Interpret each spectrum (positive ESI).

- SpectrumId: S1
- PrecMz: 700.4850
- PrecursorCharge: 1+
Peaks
- 55.0548;0.03
- 57.0704;0.04
- 67.0547;0.07 <C5H7+>
- 69.0703;0.02
- 71.0860;0.03
- 73.0288;0.17 <C3H5O2+>
- 73.0650;0.03
- 79.0545;0.03
- 81.0702;0.03
- 83.0857;0.03
- 85.1013;0.03
- 87.0443;0.16 <C4H7O2+>
- 89.0599;0.42 <C4H9O2+>
- 93.0700;0.02
- 95.0858;0.02
- 97.1013;0.06 <C7H13+>
- 99.0443;0.07 <C5H7O2+>
- 107.0859;0.03
- 109.1014;0.10 <C8H13+>
- 113.0600;0.04 <C6H9O2+>
- 125.0961;0.04
- 127.0753;0.06 <C7H11O2+>
- 131.0703;0.02
- 133.0862;0.17
- 155.1070;0.02
- 169.1228;0.04 <C10H17O2+>
- 170.1304;0.02
- 171.1380;0.04 <C10H19O2+>
- 177.1126;0.05
- 199.1332;1.00 <C11H19O3+>
- 200.1367;0.04
- 215.1284;0.33 <C11H19O4+>
- 243.1592;0.02
- 255.2321;0.11 <C16H31O2+>
- 259.1545;0.03
- 447.3479;0.03
END
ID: C34H70NO13+; most likely C34H66O13 as [M+NH4]+. No structure assigned. Elutes at 7.6 min.

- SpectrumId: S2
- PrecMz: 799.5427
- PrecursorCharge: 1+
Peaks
- 57.0705;0.06 <C4H9+>
- 67.0547;0.02
- 71.0860;0.02
- 73.0288;0.03
- 85.1015;0.02
- 87.0442;0.04
- 89.0599;0.11 <C4H9O2+>
- 95.0857;0.02
- 133.0862;0.05
- 143.1069;0.14 <C8H15O2+>
- 171.1383;1.00 <C10H19O2+>
- 172.1415;0.05
- 177.1126;0.01
- 185.1174;0.02
- 199.1696;0.16 <C12H23O2+>
- 227.2011;0.06 <C14H27O2+>
- 228.2043;0.02
- 241.1802;0.01
END
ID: Ion formula probably C40H79O15+. This ion alone may not settle the call. Elutes at 7.6 min.

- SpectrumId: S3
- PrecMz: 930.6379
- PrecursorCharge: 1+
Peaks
- 57.0705;0.09 <C4H9+>
- 67.0545;0.04 <C5H7+>
- 69.0703;0.03
- 71.0859;0.02
- 73.0288;0.11 <C3H5O2+>
- 73.0651;0.03
- 79.0546;0.02
- 81.0701;0.03
- 82.0378;0.02
- 83.0857;0.03
- 87.0443;0.13 <C4H7O2+>
- 89.0599;0.35 <C4H9O2+>
- 91.0540;0.04
- 93.0700;0.05 <C7H9+>
- 95.0494;0.03
- 95.0857;0.11 <C7H11+>
- 97.1014;0.02
- 97.8581;0.02
- 103.0392;0.03
- 105.0697;0.04
- 109.1009;0.03
- 111.8824;0.02
- 117.0911;0.02
- 119.0864;0.04
- 121.1012;0.03
- 131.0852;0.02
- 133.0857;0.19
- 161.0670;0.02
- 171.1380;0.03
- 177.1126;0.04
- 185.1175;0.33 <C10H17O3+>
- 227.2010;1.00 <C14H27O2+>
- 228.2039;0.04
- 229.1445;0.18 <C12H21O4+>
- 273.1710;0.03
- 447.3514;0.03
END
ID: C46H92NO17+; most likely C46H88O17 as [M+NH4]+. No structure assigned. Elutes at 7.6 min.
Chance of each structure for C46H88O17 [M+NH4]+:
CCCCCCCCCCCC(=O)OCCOCCOCCOCCOCCOCCOCCOCCOCCOCCOCCOCCOC(=O)CCCCCCCCC(=O)O (in silico) 0.21
not listed 0.79

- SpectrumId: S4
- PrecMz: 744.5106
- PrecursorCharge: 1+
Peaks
- 55.0548;0.04
- 57.0704;0.04 <C4H9+>
- 67.0546;0.09 <C5H7+>
- 69.0703;0.02
- 71.0860;0.03
- 72.0572;0.02
- 73.0288;0.14 <C3H5O2+>
- 73.0652;0.04 <C4H9O+>
- 81.0702;0.03
- 83.0859;0.02
- 85.1013;0.02
- 87.0442;0.18 <C4H7O2+>
- 89.0599;0.40 <C4H9O2+>
- 95.0857;0.02
- 97.1014;0.05 <C7H13+>
- 99.0443;0.07 <C5H7O2+>
- 107.0857;0.02
- 109.1013;0.10 <C8H13+>
- 113.0598;0.04
- 117.0911;0.02
- 125.0963;0.04 <C8H13O+>
- 127.0755;0.06 <C7H11O2+>
- 131.0702;0.02
- 133.0861;0.19
- 169.1225;0.06 <C10H17O2+>
- 170.1304;0.02
- 171.1381;0.05 <C10H19O2+>
- 177.1127;0.05
- 199.1332;1.00 <C11H19O3+>
- 200.1364;0.05
- 215.1283;0.34 <C11H19O4+>
- 216.1321;0.02
- 227.2011;0.02
- 255.2326;0.05 <C16H31O2+>
- 259.1544;0.04
- 447.3479;0.02
END
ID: C36H74NO14+; most likely C36H70O14 as [M+NH4]+. No structure assigned. Elutes at 7.6 min.

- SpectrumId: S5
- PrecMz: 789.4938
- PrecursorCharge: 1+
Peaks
- 55.0548;0.04
- 57.0705;0.04
- 67.0547;0.11 <C5H7+>
- 71.0861;0.02
- 72.0573;0.02
- 73.0288;0.17 <C3H5O2+>
- 73.0652;0.04 <C4H9O+>
- 81.0701;0.03
- 83.0859;0.03
- 87.0442;0.20 <C4H7O2+>
- 89.0599;0.50 <C4H9O2+>
- 90.0632;0.03
- 93.0699;0.02
- 97.1015;0.05 <C7H13+>
- 99.0443;0.07 <C5H7O2+>
- 107.0856;0.02
- 109.1013;0.10 <C8H13+>
- 113.0598;0.05 <C6H9O2+>
- 117.0915;0.03
- 125.0962;0.05 <C8H13O+>
- 127.0756;0.06 <C7H11O2+>
- 131.0704;0.03
- 133.0861;0.22
- 169.1227;0.05 <C10H17O2+>
- 171.1382;0.04 <C10H19O2+>
- 177.1123;0.05
- 199.1332;1.00 <C11H19O3+>
- 200.1366;0.16
- 215.1283;0.39 <C11H19O4+>
- 216.1314;0.07
- 227.2018;0.03
- 255.2323;0.04 <C16H31O2+>
- 259.1547;0.03
- 303.1805;0.03
- 447.3494;0.02
- 789.4995;0.02 <C39H74NaO14+ precursor>
END
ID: C39H74NaO14+; most likely C39H74O14 as [M+Na]+. No structure assigned. This ion alone may not settle the call. Elutes at 7.6 min.

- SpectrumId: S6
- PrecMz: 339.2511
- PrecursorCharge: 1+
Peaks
- 57.0704;0.05 <C4H9+>
- 67.0547;0.03 <C5H7+>
- 69.0704;0.08 <C5H9+>
- 73.0289;0.06 <C3H5O2+>
- 85.1015;0.04 <C6H13+>
- 89.0599;0.15
- 95.0857;0.06 <C7H11+>
- 97.1015;0.12 <C7H13+>
- 107.0853;0.03 <C8H11+>
- 111.0809;0.04 <C7H11O+>
- 111.1172;0.04 <C8H15+>
- 124.0808;0.04
- 339.2512;1.00 <C18H36NaO4+ precursor>
END
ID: C18H36NaO4+; most likely C18H36O4 as [M+Na]+. No structure assigned. This ion alone may not settle the call. Elutes at 7.6 min.

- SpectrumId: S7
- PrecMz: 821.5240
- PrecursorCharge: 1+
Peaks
- 57.0704;0.17 <C4H9+>
- 67.0546;0.04
- 69.0704;0.03
- 71.0859;0.12 <C5H11+>
- 73.0288;0.24 <C3H5O2+>
- 73.0652;0.05 <C4H9O+>
- 79.0546;0.04
- 81.0703;0.04 <C6H9+>
- 85.1014;0.12 <C6H13+>
- 87.0444;0.30 <C4H7O2+>
- 89.0599;1.00 <C4H9O2+>
- 91.0545;0.05 <C7H7+>
- 95.0858;0.05 <C7H11+>
- 95.9498;0.03
- 102.0675;0.03
- 103.0391;0.03
- 105.0703;0.03
- 117.0914;0.05 <C6H13O2+>
- 119.0857;0.03
- 133.0862;0.44
- 144.0772;0.03
- 144.9333;0.03
- 147.1178;0.03
- 171.1379;0.15 <C10H19O2+>
- 172.1417;0.03
- 177.1132;0.12
- 193.1670;0.03
- 227.2001;0.04
- 447.3471;0.06 <C28H47O4+>
- 470.8723;0.04
- 488.8283;0.03
- 519.6229;0.03
- 521.5394;0.04
- 677.3969;0.04
- 821.5245;0.97 <C40H78NaO15+ precursor>
END
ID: Tentatively CCCCCCCC(=O)OCCOCCOCCOCCOCCOCCOCCOCCOCCOCCOCCOCCOC(=O)CCCCCCC or a related isomer (C40H78O15, [M+Na]+). This ion alone may not settle the call. Elutes at 7.6 min.

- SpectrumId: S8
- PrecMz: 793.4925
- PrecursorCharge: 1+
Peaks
- 57.0704;0.08 <C4H9+>
- 67.0547;0.07 <C5H7+>
- 71.0861;0.07 <C5H11+>
- 73.0288;0.08 <C3H5O2+>
- 73.0652;0.10 <C4H9O+>
- 81.0702;0.05 <C6H9+>
- 85.1015;0.20 <C6H13+>
- 87.0443;0.49 <C4H7O2+>
- 89.0600;1.00 <C4H9O2+>
- 93.0703;0.07 <C7H9+>
- 95.0858;0.17 <C7H11+>
- 105.0703;0.07 <C8H9+>
- 109.1016;0.06 <C8H13+>
- 111.0420;0.17 <C4H8NaO2+>
- 131.0712;0.05 <C6H11O3+>
- 131.0856;0.06 <C10H11+>
- 133.0863;0.49
- 155.0688;0.10 <C6H12NaO3+>
- 159.1170;0.06 <C12H15+>
- 171.0630;0.07 <C6H12NaO4+>
- 177.1128;0.18
- 185.0786;0.07 <C7H14NaO4+>
- 213.0757;0.06 <C10H13O5+>
- 215.0898;0.06 <C8H16NaO5+>
- 243.1216;0.09 <C10H20NaO5+>
- 287.1460;0.23 <C12H24NaO6+>
- 301.1259;0.06 <C12H22NaO7+>
- 329.1573;0.09 <C14H26NaO7+>
- 331.1720;0.08 <C14H28NaO7+>
- 373.1832;0.05 <C16H30NaO8+>
- 375.2014;0.08 <C18H31O8+>
- 417.2105;0.06 <C18H34NaO9+>
- 447.3515;0.05
- 463.2484;0.10
- 635.3658;0.36
- 651.3604;0.32
END
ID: C38H74NaO15+; most likely C38H74O15 as [M+Na]+. No structure assigned. This ion alone may not settle the call. Elutes at 7.6 min.

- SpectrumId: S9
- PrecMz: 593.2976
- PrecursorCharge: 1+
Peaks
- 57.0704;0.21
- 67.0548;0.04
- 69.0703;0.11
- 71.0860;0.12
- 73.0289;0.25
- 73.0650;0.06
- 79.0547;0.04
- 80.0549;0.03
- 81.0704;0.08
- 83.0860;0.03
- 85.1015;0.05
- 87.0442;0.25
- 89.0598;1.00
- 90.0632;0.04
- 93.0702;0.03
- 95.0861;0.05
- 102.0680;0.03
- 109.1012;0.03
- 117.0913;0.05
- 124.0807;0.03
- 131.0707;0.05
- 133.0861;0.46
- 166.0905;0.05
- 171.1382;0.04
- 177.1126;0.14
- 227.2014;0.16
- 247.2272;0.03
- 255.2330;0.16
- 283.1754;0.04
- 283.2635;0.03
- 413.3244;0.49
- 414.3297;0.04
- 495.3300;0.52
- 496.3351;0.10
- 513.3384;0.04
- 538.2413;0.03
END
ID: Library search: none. No formula scored well. Small ions: 131.0707 C6H11O3+, 89.0598 C4H9O2+, 87.0442 C4H7O2+, 81.0704 C6H9+, 73.0650 C4H9O+, 73.0289 C3H5O2+, 71.0860 C5H11+, 69.0703 C5H9+, 57.0704 C4H9+. Elutes at 7.6 min.

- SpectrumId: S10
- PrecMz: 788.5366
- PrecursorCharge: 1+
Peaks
- 55.0549;0.03
- 57.0704;0.12 <C4H9+>
- 59.0496;0.03
- 67.0547;0.12 <C5H7+>
- 69.0704;0.03
- 71.0859;0.09 <C5H11+>
- 73.0288;0.21 <C3H5O2+>
- 73.0651;0.08 <C4H9O+>
- 79.0546;0.03
- 81.0703;0.10 <C6H9+>
- 85.1015;0.05 <C6H13+>
- 87.0443;0.56 <C4H7O2+>
- 89.0599;1.00 <C4H9O2+>
- 95.0855;0.04 <C7H11+>
- 97.1017;0.04 <C7H13+>
- 103.0391;0.04
- 109.1015;0.15 <C8H13+>
- 113.0600;0.04 <C6H9O2+>
- 117.0916;0.03
- 119.0858;0.03
- 123.0809;0.02
- 131.0706;0.05 <C6H11O3+>
- 131.0854;0.03
- 133.0861;0.51
- 135.1172;0.03
- 171.1383;0.17 <C10H19O2+>
- 175.0964;0.03
- 177.1121;0.11
- 199.1332;0.81 <C11H19O3+>
- 200.1363;0.05
- 215.1282;0.34 <C11H19O4+>
- 221.1397;0.03
- 227.2010;0.03
- 255.2322;0.32 <C16H31O2+>
- 269.2473;0.11 <C17H33O2+>
- 447.3490;0.05
END
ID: C38H78NO15+; most likely C38H74O15 as [M+NH4]+. No structure assigned. Elutes at 7.6 min.

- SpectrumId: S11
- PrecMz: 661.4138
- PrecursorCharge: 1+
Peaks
- 57.0705;0.22 <C4H9+>
- 71.0859;0.15 <C5H11+>
- 73.0288;0.19 <C3H5O2+>
- 85.1016;0.16 <C6H13+>
- 87.0442;0.19 <C4H7O2+>
- 89.0599;0.68 <C4H9O2+>
- 111.0420;0.19 <C4H8NaO2+>
- 117.0913;0.07 <C6H13O2+>
- 127.0369;0.13 <C4H8NaO3+>
- 133.0860;0.34
- 143.0346;0.20 <C6H7O4+>
- 145.0496;0.09 <C6H9O4+>
- 153.0524;0.08 <C6H10NaO3+>
- 155.0683;0.09 <C6H12NaO3+>
- 169.0475;0.09 <C6H10NaO4+>
- 171.0635;0.13 <C6H12NaO4+>
- 177.1124;0.10
- 199.0944;0.21 <C8H16NaO4+>
- 213.0739;0.10 <C8H14NaO5+>
- 215.0891;0.12 <C8H16NaO5+>
- 241.1051;0.16 <C10H18NaO5+>
- 243.1212;0.21 <C10H20NaO5+>
- 259.1162;0.11 <C10H20NaO6+>
- 283.2632;0.10 <C18H35O2+>
- 285.1316;0.14 <C12H22NaO6+>
- 287.1469;0.11 <C12H24NaO6+>
- 301.1255;0.07 <C12H22NaO7+>
- 325.1998;0.07 <C16H30NaO5+>
- 329.1577;0.10 <C14H26NaO7+>
- 331.1720;0.15 <C14H28NaO7+>
- 403.1944;0.11 <C17H32NaO9+>
- 503.2832;0.77 <C23H44NaO10+>
- 504.2887;0.09
- 519.2788;1.00 <C23H44NaO11+>
- 520.2844;0.12
- 661.4189;0.09 <C32H62NaO12+ precursor>
END
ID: Ion formula probably C32H62NaO12+. Elutes at 7.6 min.
Chance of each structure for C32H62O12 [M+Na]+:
CCCCCCCCC1OOC(CCCCCCCC(=O)OCCOCCOCCOCCOCCOCCOCCO)O1 (in silico) 0.10
not listed 0.90

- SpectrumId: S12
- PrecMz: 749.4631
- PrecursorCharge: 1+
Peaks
- 57.0704;0.18 <C4H9+>
- 59.0100;0.03
- 67.0547;0.08 <C5H7+>
- 69.0702;0.07 <C5H9+>
- 71.0496;0.04
- 71.0860;0.17 <C5H11+>
- 73.0288;0.21 <C3H5O2+>
- 73.0653;0.07 <C4H9O+>
- 79.0546;0.07 <C6H7+>
- 80.0546;0.05
- 81.0703;0.07 <C6H9+>
- 83.0859;0.05 <C6H11+>
- 85.1013;0.12 <C6H13+>
- 87.0443;0.45 <C4H7O2+>
- 89.0600;1.00 <C4H9O2+>
- 93.0702;0.08 <C7H9+>
- 95.0857;0.06 <C7H11+>
- 102.0675;0.05
- 107.0717;0.03
- 107.0857;0.05 <C8H11+>
- 109.1016;0.06 <C8H13+>
- 117.0914;0.06 <C6H13O2+>
- 131.0858;0.06 <C10H11+>
- 133.0861;0.53
- 177.1121;0.16
- 188.1029;0.05
- 377.2206;0.05
- 591.3342;0.05 <C27H52NaO12+>
- 689.4468;0.06 <C34H66NaO12+>
END
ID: Ion formula probably C36H70NaO14+. A better scan would help confirm this. Elutes at 7.6 min.
Chance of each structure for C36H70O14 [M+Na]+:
CCCCCCCCC1OOC(CCCCCCCC(=O)OCCOCCOCCOCCOCCOCCOCCOCCOCCO)O1 (in silico) 0.09
C=CCOCCOCCOCCOCCOCCOCCOCCOCCOCCOCCOCCOCCOC(=O)CCCCCCCC 0.03
not listed 0.88

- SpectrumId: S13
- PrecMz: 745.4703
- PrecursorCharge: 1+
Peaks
- 55.0548;0.05 <C4H7+>
- 57.0704;0.04 <C4H9+>
- 67.0546;0.09 <C5H7+>
- 69.0701;0.02
- 71.0859;0.02
- 73.0288;0.17 <C3H5O2+>
- 73.0652;0.04
- 81.0702;0.04
- 83.0857;0.03
- 85.1014;0.02
- 87.0443;0.21 <C4H7O2+>
- 89.0599;0.46 <C4H9O2+>
- 93.0699;0.02
- 95.0859;0.02
- 97.1015;0.06 <C7H13+>
- 99.0442;0.07 <C5H7O2+>
- 107.0857;0.02
- 109.1015;0.11 <C8H13+>
- 113.0598;0.05 <C6H9O2+>
- 117.0911;0.03
- 125.0963;0.03
- 127.0758;0.05 <C7H11O2+>
- 131.0702;0.03
- 133.0861;0.22
- 169.1223;0.06 <C10H17O2+>
- 171.1382;0.05 <C10H19O2+>
- 177.1127;0.06
- 199.1333;1.00 <C11H19O3+>
- 200.1365;0.18
- 215.1284;0.34 <C11H19O4+>
- 216.1320;0.06
- 227.2016;0.03
- 255.2324;0.07 <C16H31O2+>
- 259.1542;0.03
- 447.3488;0.03
- 745.4736;0.21 <C37H70NaO13+ precursor>
END
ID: C37H70NaO13+; most likely C37H70O13 as [M+Na]+. No structure assigned. This ion alone may not settle the call. Elutes at 7.6 min.

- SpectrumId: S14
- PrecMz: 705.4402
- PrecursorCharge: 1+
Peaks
- 57.0704;0.11 <C4H9+>
- 67.0547;0.08 <C5H7+>
- 71.0859;0.13 <C5H11+>
- 73.0287;0.15 <C3H5O2+>
- 81.0703;0.09 <C6H9+>
- 87.0443;0.31 <C4H7O2+>
- 89.0600;0.77 <C4H9O2+>
- 111.0419;0.17 <C4H8NaO2+>
- 127.0369;0.08 <C4H8NaO3+>
- 133.0862;0.36
- 155.0681;0.21 <C6H12NaO3+>
- 169.0474;0.10 <C6H10NaO4+>
- 171.0632;0.16 <C6H12NaO4+>
- 177.1128;0.09
- 197.0788;0.07 <C8H14NaO4+>
- 199.0939;0.19 <C8H16NaO4+>
- 213.0734;0.10 <C8H14NaO5+>
- 215.0893;0.14 <C8H16NaO5+>
- 241.1052;0.20 <C10H18NaO5+>
- 243.1211;0.19 <C10H20NaO5+>
- 257.0997;0.10 <C10H18NaO6+>
- 257.1363;0.07 <C11H22NaO5+>
- 259.1163;0.09 <C10H20NaO6+>
- 285.1324;0.14 <C12H22NaO6+>
- 287.1475;0.24 <C12H24NaO6+>
- 303.1419;0.09 <C12H24NaO7+>
- 329.1574;0.12 <C14H26NaO7+>
- 331.1732;0.12 <C14H28NaO7+>
- 369.2270;0.07 <C20H33O6+>
- 375.1989;0.20 <C16H32NaO8+>
- 447.2197;0.15 <C19H36NaO10+>
- 475.2536;0.08 <C21H40NaO10+>
- 547.3094;1.00 <C25H48NaO11+>
- 548.3108;0.14
- 563.3055;0.99 <C25H48NaO12+>
- 564.3061;0.15
END
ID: C34H66NaO13+; most likely C34H66O13 as [M+Na]+. No structure assigned. Elutes at 7.6 min.
Chance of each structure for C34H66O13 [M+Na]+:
CCCCCCCCC1OOC(CCCCCCCC(=O)OCCOCCOCCOCCOCCOCCOCCOCCO)O1 (in silico) 0.12
C=CCOCCOCCOCCOCCOCCOCCOCCOCCOCCOCCOCCOC(=O)CCCCCCCC 0.05
not listed 0.83

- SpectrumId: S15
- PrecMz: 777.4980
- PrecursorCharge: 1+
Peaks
- 57.0705;0.12 <C4H9+>
- 67.0547;0.02
- 71.0495;0.02
- 71.0859;0.09 <C5H11+>
- 73.0287;0.16 <C3H5O2+>
- 73.0651;0.06 <C4H9O+>
- 79.0543;0.02 <C6H7+>
- 80.0547;0.02
- 81.0702;0.02
- 85.1015;0.06 <C6H13+>
- 87.0442;0.16 <C4H7O2+>
- 89.0600;0.53 <C4H9O2+>
- 91.0539;0.02
- 95.0858;0.02
- 102.0679;0.02
- 117.0911;0.03 <C6H13O2+>
- 124.0809;0.03
- 131.0856;0.01
- 133.0862;0.24
- 145.1010;0.02
- 171.1386;0.05 <C10H19O2+>
- 172.1423;0.02
- 177.1122;0.06
- 188.1037;0.01
- 221.1395;0.02
- 255.2321;0.02 <C16H31O2+>
- 459.4557;0.02
- 633.3849;0.03 <C30H58NaO12+>
- 777.4990;1.00 <C38H74NaO14+ precursor>
END
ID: Tentatively CCCCCCCC(=O)OCCOCCOCCOCCOCCOCCOCCOCCOCCOCCOCCOC(=O)CCCCCCC or a related isomer (C38H74O14, [M+Na]+). This ion alone may not settle the call. Elutes at 7.6 min.

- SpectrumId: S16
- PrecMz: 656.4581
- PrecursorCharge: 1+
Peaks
- 55.0547;0.07 <C4H7+>
- 57.0704;0.14 <C4H9+>
- 59.0497;0.03
- 67.0547;0.11 <C5H7+>
- 69.0702;0.09 <C5H9+>
- 71.0859;0.13 <C5H11+>
- 73.0287;0.26 <C3H5O2+>
- 73.0652;0.12 <C4H9O+>
- 80.0547;0.08
- 81.0702;0.10 <C6H9+>
- 83.0857;0.05 <C6H11+>
- 85.1012;0.13 <C6H13+>
- 87.0442;0.35 <C4H7O2+>
- 89.0599;1.00 <C4H9O2+>
- 95.0857;0.03
- 97.1014;0.08 <C7H13+>
- 99.0442;0.04 <C5H7O2+>
- 102.0677;0.03
- 103.0392;0.08 <C4H7O3+>
- 109.1013;0.13 <C8H13+>
- 113.0599;0.03
- 117.0910;0.03
- 127.0758;0.07 <C7H11O2+>
- 131.0702;0.07 <C6H11O3+>
- 133.0862;0.50
- 169.1226;0.04
- 171.1384;0.04
- 175.0968;0.04 <C8H15O4+>
- 177.1124;0.11
- 182.0589;0.03
- 199.1333;0.83 <C11H19O3+>
- 215.1282;0.28 <C11H19O4+>
- 227.2014;0.10 <C14H27O2+>
- 255.2322;0.54 <C16H31O2+>
- 283.2632;0.04
- 447.3474;0.03
END
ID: C32H66NO12+; most likely C32H62O12 as [M+NH4]+. No structure assigned. Elutes at 7.7 min.

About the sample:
Instrument: Q Exactive
Method: C18 RP-UHPLC Q Exactive positive
Run type: blank
Project: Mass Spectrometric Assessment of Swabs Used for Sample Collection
